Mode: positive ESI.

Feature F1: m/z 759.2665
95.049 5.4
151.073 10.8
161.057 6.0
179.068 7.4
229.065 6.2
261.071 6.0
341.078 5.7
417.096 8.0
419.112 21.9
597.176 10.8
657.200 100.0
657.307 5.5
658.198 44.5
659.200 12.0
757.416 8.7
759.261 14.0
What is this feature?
Ranked ion formulas (unconfirmed): C29H47N2O21+, score 0.10. Retention time: 5.0 min.

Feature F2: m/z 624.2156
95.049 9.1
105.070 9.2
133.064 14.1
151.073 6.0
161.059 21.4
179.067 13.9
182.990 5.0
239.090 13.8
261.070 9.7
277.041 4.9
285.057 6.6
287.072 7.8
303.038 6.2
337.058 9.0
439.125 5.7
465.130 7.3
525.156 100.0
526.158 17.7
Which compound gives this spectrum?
Ion formula probably C25H38NO17+. (p = 0.66). Retention time: 5.2 min.
Fragment ions: 525.156: C24H29O13+; 439.125: C13H27O16+; 287.072: C19H11O3+; 277.041: C6H13O12+; 239.090: C12H15O5+; 161.059: C10H9O2+; 151.073: C9H11O2+; 133.064: C9H9O+; 105.070: C8H9+; 95.049: C6H7O+

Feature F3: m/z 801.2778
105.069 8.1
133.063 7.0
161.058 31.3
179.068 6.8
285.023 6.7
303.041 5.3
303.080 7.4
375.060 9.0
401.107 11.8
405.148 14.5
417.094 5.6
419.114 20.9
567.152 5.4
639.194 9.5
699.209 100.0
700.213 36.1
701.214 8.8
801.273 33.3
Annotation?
Likely formula C34H50O20 ([M+Na]+, ion C34H50NaO20+). Class: Prenol lipids. (p = 0.75). Retention time: 5.5 min.
Fragment ions: 801.273: C34H50NaO20+ (precursor); 639.194: C27H36NaO16+; 179.068: C8H12NaO3+

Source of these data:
Organism listed for the study: Homo sapiens
MS platform: maXis
Sample: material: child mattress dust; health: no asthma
Dataset: Mattress Dust
Tags: asthma
Repository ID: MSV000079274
